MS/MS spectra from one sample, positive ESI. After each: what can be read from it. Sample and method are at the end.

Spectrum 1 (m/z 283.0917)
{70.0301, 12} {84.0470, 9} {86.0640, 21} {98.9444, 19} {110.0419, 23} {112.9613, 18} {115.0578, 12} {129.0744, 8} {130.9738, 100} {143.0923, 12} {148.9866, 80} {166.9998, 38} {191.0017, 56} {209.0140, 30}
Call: By mass alone: 143.0923 C5H11N4O+. No confident formula. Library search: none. RT 102 s.

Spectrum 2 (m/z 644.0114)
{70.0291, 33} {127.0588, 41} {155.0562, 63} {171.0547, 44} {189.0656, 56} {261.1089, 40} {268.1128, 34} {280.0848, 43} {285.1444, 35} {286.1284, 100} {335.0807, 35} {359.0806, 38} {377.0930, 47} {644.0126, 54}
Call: By mass alone: 70.0291 C3H4NO+. No confident formula. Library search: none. RT 103 s.

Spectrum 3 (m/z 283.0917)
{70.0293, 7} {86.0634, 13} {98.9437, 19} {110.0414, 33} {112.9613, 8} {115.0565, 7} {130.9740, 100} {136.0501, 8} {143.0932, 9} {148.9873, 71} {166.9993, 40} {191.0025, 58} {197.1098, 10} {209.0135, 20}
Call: By mass alone: 143.0932 C5H11N4O+, 136.0501 C6H6N3O+. No confident formula. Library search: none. RT 104 s.

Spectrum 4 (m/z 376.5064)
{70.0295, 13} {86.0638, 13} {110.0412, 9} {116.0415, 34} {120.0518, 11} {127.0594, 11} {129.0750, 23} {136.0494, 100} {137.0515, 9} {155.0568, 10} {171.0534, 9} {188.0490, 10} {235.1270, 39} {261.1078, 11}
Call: Likely inorganic or metal-containing ion. This scan alone may not settle the call. (p = 0.54). RT 105 s.

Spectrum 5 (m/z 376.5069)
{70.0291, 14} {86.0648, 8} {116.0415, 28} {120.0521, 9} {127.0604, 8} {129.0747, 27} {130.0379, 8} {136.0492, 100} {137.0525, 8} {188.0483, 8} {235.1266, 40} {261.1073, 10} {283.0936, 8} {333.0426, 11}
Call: Likely inorganic or metal-containing ion. This scan alone may not settle the call. (p = 0.76). RT 106 s.

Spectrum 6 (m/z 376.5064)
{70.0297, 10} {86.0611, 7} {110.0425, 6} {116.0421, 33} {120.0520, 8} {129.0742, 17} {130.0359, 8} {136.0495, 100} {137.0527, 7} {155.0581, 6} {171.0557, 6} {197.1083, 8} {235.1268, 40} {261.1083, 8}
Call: Likely inorganic or metal-containing ion. This scan alone may not settle the call. (p = 0.66). RT 108 s.

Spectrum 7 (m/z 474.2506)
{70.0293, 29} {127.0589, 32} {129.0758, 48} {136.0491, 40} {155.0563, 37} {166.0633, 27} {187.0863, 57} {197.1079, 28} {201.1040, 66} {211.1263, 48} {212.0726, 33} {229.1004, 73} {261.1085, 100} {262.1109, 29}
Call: By mass alone: 70.0293 C3H4NO+. No confident formula. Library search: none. RT 109 s.

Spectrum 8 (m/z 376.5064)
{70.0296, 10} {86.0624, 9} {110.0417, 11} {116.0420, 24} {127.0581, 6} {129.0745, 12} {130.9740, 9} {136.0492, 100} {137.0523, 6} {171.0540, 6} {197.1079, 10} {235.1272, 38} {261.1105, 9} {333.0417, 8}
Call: Likely inorganic or metal-containing ion. This scan alone may not settle the call. (p = 0.70). RT 110 s.

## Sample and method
Study organism: Skin microbe isolates
Instrument: impact HD
Run details: material: culture extract of skin isolate; setting: human skin isolate; medium: TSB; extract: SPE HLB, 100% MeOH elution
Dataset: Human Skin Microbiome Isolates
